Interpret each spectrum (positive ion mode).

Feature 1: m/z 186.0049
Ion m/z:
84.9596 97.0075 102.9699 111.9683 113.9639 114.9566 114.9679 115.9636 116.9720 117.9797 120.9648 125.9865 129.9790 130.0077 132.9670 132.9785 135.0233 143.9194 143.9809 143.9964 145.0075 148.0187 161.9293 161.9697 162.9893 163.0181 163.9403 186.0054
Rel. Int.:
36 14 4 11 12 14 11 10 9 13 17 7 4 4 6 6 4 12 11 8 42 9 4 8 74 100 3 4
Reads as inorganic or metal-containing ion. This scan alone may not settle the call. RT = 13.3 min

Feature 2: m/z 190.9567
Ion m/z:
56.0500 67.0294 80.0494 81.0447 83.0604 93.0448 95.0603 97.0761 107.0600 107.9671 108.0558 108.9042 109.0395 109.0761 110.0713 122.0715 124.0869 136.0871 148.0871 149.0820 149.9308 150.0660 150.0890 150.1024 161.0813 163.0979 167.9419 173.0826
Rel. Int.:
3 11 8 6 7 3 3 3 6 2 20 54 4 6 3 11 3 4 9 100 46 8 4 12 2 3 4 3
No annotation. RT = 11.5 min

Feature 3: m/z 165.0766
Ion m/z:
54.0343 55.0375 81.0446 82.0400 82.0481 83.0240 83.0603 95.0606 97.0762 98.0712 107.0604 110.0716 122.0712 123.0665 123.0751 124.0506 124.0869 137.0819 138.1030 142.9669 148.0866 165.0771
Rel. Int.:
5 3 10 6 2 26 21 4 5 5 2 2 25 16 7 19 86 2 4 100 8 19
Losses from the precursor: C2H2O to 123.0665, HNCO to 122.0712. Ion formula probably C7H9N4O+. Some main peaks are unassigned, so the spectrum may be mixed. RT = 10.6 min

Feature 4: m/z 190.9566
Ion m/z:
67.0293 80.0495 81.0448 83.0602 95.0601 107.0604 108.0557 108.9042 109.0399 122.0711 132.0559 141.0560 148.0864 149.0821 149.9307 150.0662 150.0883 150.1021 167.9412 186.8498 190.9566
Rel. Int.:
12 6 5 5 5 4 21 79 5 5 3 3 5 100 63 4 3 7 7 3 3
Unassigned. RT = 11.1 min

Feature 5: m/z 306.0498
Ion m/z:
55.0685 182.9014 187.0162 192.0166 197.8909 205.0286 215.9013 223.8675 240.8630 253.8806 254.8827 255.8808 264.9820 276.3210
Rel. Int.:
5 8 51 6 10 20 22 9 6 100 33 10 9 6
Reads as inorganic or metal-containing ion. RT = 12.7 min

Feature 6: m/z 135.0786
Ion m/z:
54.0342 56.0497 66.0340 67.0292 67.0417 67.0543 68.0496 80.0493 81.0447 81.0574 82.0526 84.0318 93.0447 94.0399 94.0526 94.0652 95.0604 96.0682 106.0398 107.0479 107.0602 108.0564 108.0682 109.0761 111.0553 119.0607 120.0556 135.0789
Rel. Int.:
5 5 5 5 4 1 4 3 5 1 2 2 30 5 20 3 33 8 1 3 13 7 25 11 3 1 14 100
Losses from the precursor: HCN to 108.0682. Low-mass fragments fit 120.0556 C6H6N3+, 107.0602 C6H7N2+, 95.0604 C5H7N2+, 94.0399 C4H4N3+, 93.0447 C5H5N2+, 81.0447 C4H5N2+, 66.0340 C4H4N+, 56.0497 C3H6N+. RT = 11.6 min

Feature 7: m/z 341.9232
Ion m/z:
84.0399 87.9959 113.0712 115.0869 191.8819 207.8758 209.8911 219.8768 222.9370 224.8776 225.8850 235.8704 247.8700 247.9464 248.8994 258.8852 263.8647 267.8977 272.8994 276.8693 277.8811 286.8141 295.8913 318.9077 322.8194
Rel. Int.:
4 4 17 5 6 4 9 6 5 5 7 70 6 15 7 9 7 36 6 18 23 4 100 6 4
Reads as inorganic or metal-containing ion. RT = 12.6 min

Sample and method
Sample origin: Panthera tigris
Acquired on: Q Exactive
Study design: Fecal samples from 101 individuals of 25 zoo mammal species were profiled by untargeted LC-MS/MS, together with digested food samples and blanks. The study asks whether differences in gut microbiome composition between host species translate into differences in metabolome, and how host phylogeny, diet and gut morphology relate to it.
Method: LC-MS/MS, Q Exactive, DDA
Material: feces
Extract: 50% methanol
Data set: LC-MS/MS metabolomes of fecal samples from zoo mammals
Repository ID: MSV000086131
